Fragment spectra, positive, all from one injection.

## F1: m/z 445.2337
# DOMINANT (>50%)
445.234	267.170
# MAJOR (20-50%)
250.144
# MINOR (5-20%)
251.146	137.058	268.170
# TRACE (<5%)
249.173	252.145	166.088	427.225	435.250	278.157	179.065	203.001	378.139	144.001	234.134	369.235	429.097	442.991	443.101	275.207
[M+H]+ of C24H32N2O6; best candidate, uncertain: JBIR-94, COc1cc(CCC(=O)NCCCCNC(=O)CCc2ccc(O)c(OC)c2)ccc1O. Estimated probability 0.50. RT 2.8 min.
Peak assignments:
- 137.058 = C8H9O2+
- 250.144 = C14H20NO3+
- 268.170 = C18H22NO+
- 445.234 = precursor
Ranked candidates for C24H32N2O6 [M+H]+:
- JBIR-94, COc1cc(CCC(=O)NCCCCNC(=O)CCc2ccc(O)c(OC)c2)ccc1O, p=0.50
- other, p=0.50

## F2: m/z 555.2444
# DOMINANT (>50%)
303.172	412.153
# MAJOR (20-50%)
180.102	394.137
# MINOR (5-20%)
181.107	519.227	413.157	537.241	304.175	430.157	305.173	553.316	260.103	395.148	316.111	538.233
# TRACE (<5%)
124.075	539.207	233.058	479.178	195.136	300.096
Ion formula probably C27H39O12+. This ion alone may not settle the call. Estimated probability 0.67. RT 2.8 min.
Peak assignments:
- 195.136 = C12H19O2+
- 233.058 = C16H9O2+
- 303.172 = C22H23O+
- 305.173 = C18H25O4+
- 539.207 = C26H35O12+ (loss of CH4)

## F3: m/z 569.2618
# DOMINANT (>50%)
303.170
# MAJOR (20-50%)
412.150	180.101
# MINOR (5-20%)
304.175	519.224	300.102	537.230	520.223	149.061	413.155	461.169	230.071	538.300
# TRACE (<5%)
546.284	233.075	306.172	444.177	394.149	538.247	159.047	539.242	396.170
Formula candidates: C29H37N4O8+ (86% of fragment height); C26H41N4O8S+ (93% of fragment height). RT 2.9 min.

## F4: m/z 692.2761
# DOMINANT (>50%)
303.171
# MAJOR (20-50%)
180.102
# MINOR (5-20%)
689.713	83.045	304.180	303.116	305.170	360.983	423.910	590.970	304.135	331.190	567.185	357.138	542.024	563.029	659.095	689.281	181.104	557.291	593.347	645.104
Formula candidates: C30H46NO17+ (65% of fragment height). RT 3.2 min.

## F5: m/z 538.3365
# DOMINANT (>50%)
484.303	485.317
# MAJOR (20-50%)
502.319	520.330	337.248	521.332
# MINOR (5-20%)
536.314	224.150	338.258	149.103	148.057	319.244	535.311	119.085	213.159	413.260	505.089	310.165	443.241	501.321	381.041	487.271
Tentatively Glu-CA, CC(CCC(=O)NC(CCC(=O)O)C(=O)O)C1CCC2C3C(O)CC4CC(O)CCC4(C)C3CC(O)C12C or a related isomer (C29H47NO8, [M+H]+). Estimated probability 0.56. RT 3.4 min.
Peak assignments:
- 119.085 = C9H11+
- 224.150 = C9H22NO5+
- 310.165 = C16H24NO5+
- 319.244 = C17H35O5+
- 443.241 = C26H35O6+ (loss of C3H13NO2)
- 484.303 = C29H42NO5+ (loss of 3 H2O)
- 502.319 = C29H44NO6+ (loss of 2 H2O)
- 520.330 = C29H46NO7+ (loss of H2O)
Ranked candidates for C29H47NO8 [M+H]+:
- Glu-CA, CC(CCC(=O)NC(CCC(=O)O)C(=O)O)C1CCC2C3C(O)CC4CC(O)CCC4(C)C3CC(O)C12C, p=0.06
- COC(=O)C(CC(=O)O)NC(=O)CCC(C)C1CCC2C3C(O)CC4CC(O)CCC4(C)C3CC(O)C12C (in silico), p=0.03
- COC(=O)CC(NC(=O)CCC(C)C1CCC2C3C(O)CC4CC(O)CCC4(C)C3CC(O)C12C)C(=O)O (in silico), p=0.03
- other, p=0.88

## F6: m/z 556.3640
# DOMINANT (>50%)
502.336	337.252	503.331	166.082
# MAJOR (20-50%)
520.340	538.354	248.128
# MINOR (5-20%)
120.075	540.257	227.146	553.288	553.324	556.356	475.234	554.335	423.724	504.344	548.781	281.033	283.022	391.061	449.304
Ion formula probably C33H50NO6+. This scan alone may not settle the call. RT 3.9 min.

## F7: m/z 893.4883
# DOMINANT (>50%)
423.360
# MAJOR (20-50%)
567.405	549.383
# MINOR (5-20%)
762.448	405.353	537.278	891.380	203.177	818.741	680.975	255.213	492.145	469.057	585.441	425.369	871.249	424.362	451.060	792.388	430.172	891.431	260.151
Ion formula probably C47H73O16+. Estimated probability 0.61. RT 3.9 min.
Peak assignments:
- 203.177 = C15H23+
- 423.360 = C30H47O+
- 585.441 = C44H57+
Ranked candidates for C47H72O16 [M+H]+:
- Soyasaponin gamma-A, CC1=C(O)C(=O)CC(OC2CC(C)(C)CC3C4=CCC5C6(C)CCC(OC7OC(C(=O)O)C(O)C(O)C7OC7OCC(O)C(O)C7O)C(C)(CO)C6CCC5(C)C4(C)CCC23C)O1, p=0.15
- other, p=0.85

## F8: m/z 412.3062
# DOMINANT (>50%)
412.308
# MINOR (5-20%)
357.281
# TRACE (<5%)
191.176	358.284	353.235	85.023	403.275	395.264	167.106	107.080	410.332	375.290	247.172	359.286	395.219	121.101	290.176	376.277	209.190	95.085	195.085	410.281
Ion formula probably C23H42NO5+. RT 4.1 min.

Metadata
Organism: Homo sapiens
Acquired on: maXis
Material: feces
Clinical group: healthy
Title: DrugMetabolism
